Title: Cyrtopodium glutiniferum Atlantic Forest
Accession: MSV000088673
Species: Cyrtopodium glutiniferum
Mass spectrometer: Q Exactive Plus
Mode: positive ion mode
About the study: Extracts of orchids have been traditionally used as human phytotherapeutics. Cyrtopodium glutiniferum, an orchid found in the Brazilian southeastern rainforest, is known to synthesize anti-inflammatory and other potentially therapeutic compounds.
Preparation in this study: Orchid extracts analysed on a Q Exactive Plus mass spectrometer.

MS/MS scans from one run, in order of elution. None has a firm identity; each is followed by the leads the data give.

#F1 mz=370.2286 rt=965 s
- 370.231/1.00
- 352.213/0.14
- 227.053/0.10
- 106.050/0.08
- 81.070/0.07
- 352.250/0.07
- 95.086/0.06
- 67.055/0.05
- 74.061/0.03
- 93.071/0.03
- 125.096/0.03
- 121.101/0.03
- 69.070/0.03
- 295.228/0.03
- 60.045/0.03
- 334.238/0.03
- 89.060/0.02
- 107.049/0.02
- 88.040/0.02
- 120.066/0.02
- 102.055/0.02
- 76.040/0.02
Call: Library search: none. Formula: undetermined. Low-mass fragments fit 125.096 C8H13O+, 120.066 C4H10NO3+, 107.049 C7H7O+, 106.050 C3H8NO3+, 102.055 C4H8NO2+, 95.086 C7H11+, 93.071 C7H9+, 89.060 C4H9O2+, 88.040 C3H6NO2+, 81.070 C6H9+, 76.040 C2H6NO2+, 74.061 C3H8NO+, 69.070 C5H9+, 67.055 C5H7+, 60.045 C2H6NO+. Possible markers: 89.060 (polyethylene glycol unit).

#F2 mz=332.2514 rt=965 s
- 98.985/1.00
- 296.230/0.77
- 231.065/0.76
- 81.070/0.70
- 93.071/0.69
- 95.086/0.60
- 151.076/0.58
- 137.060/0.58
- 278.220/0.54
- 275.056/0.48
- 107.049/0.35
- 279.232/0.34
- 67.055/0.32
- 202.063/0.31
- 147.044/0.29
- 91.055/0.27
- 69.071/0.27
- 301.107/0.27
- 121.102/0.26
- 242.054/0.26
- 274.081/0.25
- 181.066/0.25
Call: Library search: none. Formula: undetermined. Precursor loses 2 H2O to 296.230, 3 H2O to 278.220. Low-mass fragments fit 121.102 C9H13+, 107.049 C7H7O+, 95.086 C7H11+, 93.071 C7H9+, 91.055 C7H7+, 81.070 C6H9+, 69.071 C5H9+, 67.055 C5H7+. Possible markers: 91.055 (benzyl or tropylium).

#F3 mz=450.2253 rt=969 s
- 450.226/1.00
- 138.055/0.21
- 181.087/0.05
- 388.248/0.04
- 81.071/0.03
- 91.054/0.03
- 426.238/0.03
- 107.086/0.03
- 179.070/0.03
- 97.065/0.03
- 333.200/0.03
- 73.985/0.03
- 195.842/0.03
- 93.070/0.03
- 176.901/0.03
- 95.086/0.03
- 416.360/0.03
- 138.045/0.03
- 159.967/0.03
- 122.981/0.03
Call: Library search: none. Formula: undetermined. Low-mass fragments fit 107.086 C8H11+, 97.065 C6H9O+, 95.086 C7H11+, 93.070 C7H9+, 91.054 C7H7+, 81.071 C6H9+. Possible markers: 91.054 (benzyl or tropylium).

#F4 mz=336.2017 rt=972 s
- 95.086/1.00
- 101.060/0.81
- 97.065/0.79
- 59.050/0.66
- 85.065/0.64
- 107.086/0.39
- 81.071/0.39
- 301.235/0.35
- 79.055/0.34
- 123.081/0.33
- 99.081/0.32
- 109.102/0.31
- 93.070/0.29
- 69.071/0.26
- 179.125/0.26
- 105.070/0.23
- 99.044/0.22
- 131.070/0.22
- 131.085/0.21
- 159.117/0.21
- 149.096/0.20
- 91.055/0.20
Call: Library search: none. Candidate ion formulas, none certain: C15H30NO7+, score 0.79. If C15H30NO7+: main product ions: 159.117 C12H15+, 131.085 C10H11+, 131.070 C6H11O3+, 123.081 C8H11O+, 109.102 C8H13+, 107.086 C8H11+, 105.070 C8H9+, 101.060 C5H9O2+, 99.081 C6H11O+, 99.044 C5H7O2+, 97.065 C6H9O+, 95.086 C7H11+, 93.070 C7H9+, 91.055 C7H7+, 85.065 C5H9O+, 81.071 C6H9+, 79.055 C6H7+, 69.071 C5H9+, 59.050 C3H7O+.

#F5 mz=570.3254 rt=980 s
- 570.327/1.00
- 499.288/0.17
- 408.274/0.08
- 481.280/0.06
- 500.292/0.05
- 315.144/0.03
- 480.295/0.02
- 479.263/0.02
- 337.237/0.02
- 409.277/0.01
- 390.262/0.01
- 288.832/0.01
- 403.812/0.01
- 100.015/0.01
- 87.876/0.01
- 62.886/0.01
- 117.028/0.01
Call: Likely formula C27H49NO10 ([M+Na]+, ion C27H49NNaO10+).

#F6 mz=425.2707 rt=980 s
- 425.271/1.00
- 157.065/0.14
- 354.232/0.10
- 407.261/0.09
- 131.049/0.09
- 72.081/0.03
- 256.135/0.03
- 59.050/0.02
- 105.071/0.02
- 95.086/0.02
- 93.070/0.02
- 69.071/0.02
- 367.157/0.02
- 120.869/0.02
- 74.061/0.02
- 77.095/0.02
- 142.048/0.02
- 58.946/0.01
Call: Best ion formula, uncertain: C21H39NNaO6+. The selected precursor is its M+1 isotope peak. Estimated probability 0.60.

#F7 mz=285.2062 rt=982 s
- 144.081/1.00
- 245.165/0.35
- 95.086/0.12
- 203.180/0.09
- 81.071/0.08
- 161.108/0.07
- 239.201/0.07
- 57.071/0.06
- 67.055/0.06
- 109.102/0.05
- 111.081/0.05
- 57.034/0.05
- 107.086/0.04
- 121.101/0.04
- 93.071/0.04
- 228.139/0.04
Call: Best ion formula, uncertain: C16H29O4+. Much of the strong signal is not assigned to this ion.

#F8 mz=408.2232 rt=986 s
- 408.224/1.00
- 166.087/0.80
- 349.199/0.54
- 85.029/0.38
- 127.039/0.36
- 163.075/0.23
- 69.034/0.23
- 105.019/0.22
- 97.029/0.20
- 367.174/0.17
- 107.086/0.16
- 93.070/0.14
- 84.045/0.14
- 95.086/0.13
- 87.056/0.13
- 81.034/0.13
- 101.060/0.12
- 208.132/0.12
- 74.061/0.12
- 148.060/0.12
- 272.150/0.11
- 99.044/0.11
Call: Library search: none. Formula: undetermined. Low-mass fragments fit 127.039 C6H7O3+, 107.086 C8H11+, 105.019 C3H5O4+, 101.060 C5H9O2+, 99.044 C5H7O2+, 97.029 C5H5O2+, 95.086 C7H11+, 93.070 C7H9+, 87.056 C3H7N2O+, 85.029 C4H5O2+, 84.045 C4H6NO+, 81.034 C5H5O+, 74.061 C3H8NO+, 69.034 C4H5O+. Possible markers: 84.045 (glutamate or glutamine fragment).

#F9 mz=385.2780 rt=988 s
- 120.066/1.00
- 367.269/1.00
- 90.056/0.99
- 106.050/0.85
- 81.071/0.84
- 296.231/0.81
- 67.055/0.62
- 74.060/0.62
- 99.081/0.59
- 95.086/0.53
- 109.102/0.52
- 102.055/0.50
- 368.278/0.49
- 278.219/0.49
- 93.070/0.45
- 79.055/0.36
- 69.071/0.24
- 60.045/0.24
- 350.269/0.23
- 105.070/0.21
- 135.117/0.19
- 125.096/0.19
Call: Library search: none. Formula: undetermined. Precursor loses H2O to 367.269. Low-mass fragments fit 135.117 C10H15+, 125.096 C8H13O+, 120.066 C4H10NO3+, 109.102 C8H13+, 106.050 C3H8NO3+, 105.070 C8H9+, 102.055 C4H8NO2+, 99.081 C6H11O+, 95.086 C7H11+, 93.070 C7H9+, 90.056 C3H8NO2+, 81.071 C6H9+, 79.055 C6H7+, 74.060 C3H8NO+, 69.071 C5H9+, 67.055 C5H7+, 60.045 C2H6NO+.

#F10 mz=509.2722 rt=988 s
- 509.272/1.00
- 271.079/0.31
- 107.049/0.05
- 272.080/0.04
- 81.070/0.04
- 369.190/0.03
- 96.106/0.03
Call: Best ion formula, uncertain: C25H42NaO9+.

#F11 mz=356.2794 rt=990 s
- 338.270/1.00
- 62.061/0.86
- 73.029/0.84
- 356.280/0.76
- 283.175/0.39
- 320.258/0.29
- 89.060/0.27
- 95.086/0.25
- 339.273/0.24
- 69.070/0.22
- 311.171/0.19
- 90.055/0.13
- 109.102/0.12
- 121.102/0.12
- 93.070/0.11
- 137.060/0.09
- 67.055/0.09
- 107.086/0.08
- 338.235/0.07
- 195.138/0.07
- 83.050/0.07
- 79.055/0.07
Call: Likely formula C20H37NO4 ([M+H]+, ion C20H38NO4+). Estimated probability 0.76.
Peaks:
  62.061 C2H8NO+
  67.055 C5H7+
  69.070 C5H9+
  73.029 C3H5O2+
  79.055 C6H7+
  83.050 C5H7O+
  90.055 C3H8NO2+
  93.070 C7H9+
  95.086 C7H11+
  107.086 C8H11+
  109.102 C8H13+
  121.102 C9H13+
  137.060 C8H9O2+
  195.138 C12H19O2+
  338.270 C20H36NO3+ (H2O lost)
  356.280 precursor

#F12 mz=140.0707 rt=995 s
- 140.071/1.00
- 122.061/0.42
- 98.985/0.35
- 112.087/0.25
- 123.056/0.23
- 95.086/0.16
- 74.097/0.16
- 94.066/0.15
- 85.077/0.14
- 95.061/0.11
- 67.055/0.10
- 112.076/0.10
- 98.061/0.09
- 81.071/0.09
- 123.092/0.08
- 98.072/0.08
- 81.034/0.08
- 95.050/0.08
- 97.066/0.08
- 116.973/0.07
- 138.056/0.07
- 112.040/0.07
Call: The ion is C7H10NO2+.

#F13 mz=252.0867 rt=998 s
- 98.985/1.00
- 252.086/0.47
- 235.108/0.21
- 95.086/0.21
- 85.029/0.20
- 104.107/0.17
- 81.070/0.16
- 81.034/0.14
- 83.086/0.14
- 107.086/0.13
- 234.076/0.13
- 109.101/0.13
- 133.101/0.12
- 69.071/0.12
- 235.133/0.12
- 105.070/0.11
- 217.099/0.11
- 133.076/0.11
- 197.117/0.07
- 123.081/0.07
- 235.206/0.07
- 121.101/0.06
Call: Best ion formula, uncertain: C12H14NO5+. This spectrum alone may not be enough to confirm it.

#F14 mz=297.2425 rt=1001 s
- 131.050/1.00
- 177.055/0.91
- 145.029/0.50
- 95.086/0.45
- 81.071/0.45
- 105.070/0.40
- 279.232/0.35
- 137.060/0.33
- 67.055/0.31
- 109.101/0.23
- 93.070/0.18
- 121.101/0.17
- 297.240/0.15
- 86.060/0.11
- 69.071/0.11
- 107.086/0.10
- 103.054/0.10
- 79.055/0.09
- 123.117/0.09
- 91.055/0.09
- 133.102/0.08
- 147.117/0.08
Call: The ion is C18H33O3+.

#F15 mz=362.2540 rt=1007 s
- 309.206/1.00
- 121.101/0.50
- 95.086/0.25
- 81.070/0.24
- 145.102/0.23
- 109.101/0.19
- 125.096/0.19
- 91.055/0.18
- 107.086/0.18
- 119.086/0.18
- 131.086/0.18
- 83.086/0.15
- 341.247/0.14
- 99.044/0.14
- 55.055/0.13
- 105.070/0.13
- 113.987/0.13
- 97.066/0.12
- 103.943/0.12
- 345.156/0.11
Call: Best ion formula, uncertain: C18H36NO6+. Estimated probability 0.81.
Ranked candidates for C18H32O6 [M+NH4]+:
  delta14-10-PhytoF, CCC(O)C=CC1OC(C(O)CCCCCCCC(=O)O)CC1O (0.27)
  delta14-9-PhytoF, CCC(O)C=CC(O)C1CC(O)C(CCCCCCCC(=O)O)O1 (0.10)
  FA 18:2+4O, CCC(O)C1CC(O)C(C=CC(O)CCCCCCCC(=O)O)O1 (0.09)
  none of these (0.54)
Peaks:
  55.055 C4H7+
  81.070 C6H9+
  83.086 C6H11+
  91.055 C7H7+
  95.086 C7H11+
  97.066 C6H9O+
  99.044 C5H7O2+
  105.070 C8H9+
  107.086 C8H11+
  109.101 C8H13+
  119.086 C9H11+
  121.101 C9H13+
  125.096 C8H13O+
  131.086 C10H11+
  145.102 C11H13+

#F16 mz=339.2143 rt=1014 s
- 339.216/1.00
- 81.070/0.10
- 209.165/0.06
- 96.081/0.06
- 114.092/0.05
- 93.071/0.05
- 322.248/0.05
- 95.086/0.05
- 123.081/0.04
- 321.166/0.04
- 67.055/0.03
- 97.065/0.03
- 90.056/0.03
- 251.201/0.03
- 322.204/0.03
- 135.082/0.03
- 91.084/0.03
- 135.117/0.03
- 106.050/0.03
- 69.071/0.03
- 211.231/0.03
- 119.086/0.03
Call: Best ion formula, uncertain: C17H32NaO5+. Another ion of the same compound would help confirm this. Estimated probability 0.88.
Peaks:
  67.055 C5H7+
  69.071 C5H9+
  81.070 C6H9+
  93.071 C7H9+
  95.086 C7H11+
  97.065 C6H9O+
  119.086 C9H11+
  123.081 C8H11O+
  135.082 C9H11O+
  135.117 C10H15+
  251.201 C16H27O2+ (CH5NaO3 lost)
  339.216 precursor

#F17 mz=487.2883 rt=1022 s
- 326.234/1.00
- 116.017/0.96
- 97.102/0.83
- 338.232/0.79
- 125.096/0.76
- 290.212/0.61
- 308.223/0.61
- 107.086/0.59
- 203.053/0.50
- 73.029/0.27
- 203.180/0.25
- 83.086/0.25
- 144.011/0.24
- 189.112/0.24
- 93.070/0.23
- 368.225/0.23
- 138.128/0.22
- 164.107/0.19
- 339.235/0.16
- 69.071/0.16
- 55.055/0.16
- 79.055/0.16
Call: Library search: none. Formula: undetermined. Low-mass fragments fit 138.128 C9H16N+, 125.096 C8H13O+, 107.086 C8H11+, 97.102 C7H13+, 93.070 C7H9+, 83.086 C6H11+, 79.055 C6H7+, 73.029 C3H5O2+, 69.071 C5H9+, 55.055 C4H7+.

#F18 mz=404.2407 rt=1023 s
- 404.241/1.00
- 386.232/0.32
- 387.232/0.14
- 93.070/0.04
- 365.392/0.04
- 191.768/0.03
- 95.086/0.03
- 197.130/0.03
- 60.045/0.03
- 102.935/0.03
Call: Best ion formula, uncertain: C21H35NNaO5+. Estimated probability 0.52.
Peaks:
  60.045 C2H6NO+
  93.070 C7H9+
  95.086 C7H11+
  386.232 C21H33NNaO4+ (H2O lost)
  404.241 precursor

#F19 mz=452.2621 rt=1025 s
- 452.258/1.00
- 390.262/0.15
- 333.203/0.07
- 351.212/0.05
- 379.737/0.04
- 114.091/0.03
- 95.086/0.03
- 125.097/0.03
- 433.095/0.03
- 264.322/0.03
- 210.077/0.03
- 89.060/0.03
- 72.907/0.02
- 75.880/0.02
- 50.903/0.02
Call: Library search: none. Formula: undetermined. Low-mass fragments fit 125.097 C8H13O+, 95.086 C7H11+, 89.060 C4H9O2+. Possible markers: 89.060 (polyethylene glycol unit).

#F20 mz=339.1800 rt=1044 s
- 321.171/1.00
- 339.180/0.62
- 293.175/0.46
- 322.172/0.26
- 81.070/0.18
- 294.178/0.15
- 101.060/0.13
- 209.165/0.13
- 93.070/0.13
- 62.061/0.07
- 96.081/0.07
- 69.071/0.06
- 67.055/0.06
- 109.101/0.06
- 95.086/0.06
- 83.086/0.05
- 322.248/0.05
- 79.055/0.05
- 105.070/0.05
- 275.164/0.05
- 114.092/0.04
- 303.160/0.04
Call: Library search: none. Formula: undetermined. Precursor loses H2O to 321.171, CH2O2 to 293.175. Low-mass fragments fit 109.101 C8H13+, 101.060 C5H9O2+, 96.081 C6H10N+, 95.086 C7H11+, 93.070 C7H9+, 83.086 C6H11+, 81.070 C6H9+, 69.071 C5H9+, 67.055 C5H7+.

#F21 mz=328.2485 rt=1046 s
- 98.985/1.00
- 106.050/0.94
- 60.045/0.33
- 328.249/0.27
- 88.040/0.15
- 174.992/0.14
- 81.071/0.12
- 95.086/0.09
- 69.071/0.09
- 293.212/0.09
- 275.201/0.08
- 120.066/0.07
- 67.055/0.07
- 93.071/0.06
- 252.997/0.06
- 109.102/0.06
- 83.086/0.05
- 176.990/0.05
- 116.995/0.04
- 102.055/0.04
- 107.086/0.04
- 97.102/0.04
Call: Likely formula C18H33NO4 ([M+H]+, ion C18H34NO4+). Estimated probability 0.87.
Peaks:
  60.045 C2H6NO+
  67.055 C5H7+
  69.071 C5H9+
  81.071 C6H9+
  83.086 C6H11+
  88.040 C3H6NO2+
  93.071 C7H9+
  95.086 C7H11+
  102.055 C4H8NO2+
  106.050 C3H8NO3+
  107.086 C8H11+
  109.102 C8H13+
  120.066 C4H10NO3+
  275.201 C18H27O2+ (2 H2O + NH3 lost)
  293.212 C18H29O3+ (H2O + NH3 lost)
  328.249 precursor

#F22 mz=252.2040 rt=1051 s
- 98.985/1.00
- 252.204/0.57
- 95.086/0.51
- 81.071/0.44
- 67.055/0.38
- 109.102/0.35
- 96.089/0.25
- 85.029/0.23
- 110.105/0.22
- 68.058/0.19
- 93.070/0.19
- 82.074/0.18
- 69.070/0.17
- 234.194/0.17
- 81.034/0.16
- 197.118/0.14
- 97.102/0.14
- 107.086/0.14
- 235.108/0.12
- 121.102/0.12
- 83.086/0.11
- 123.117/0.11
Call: Best ion formula, uncertain: C16H27O2+. The selected precursor is its M+1 isotope peak. Estimated probability 0.71.
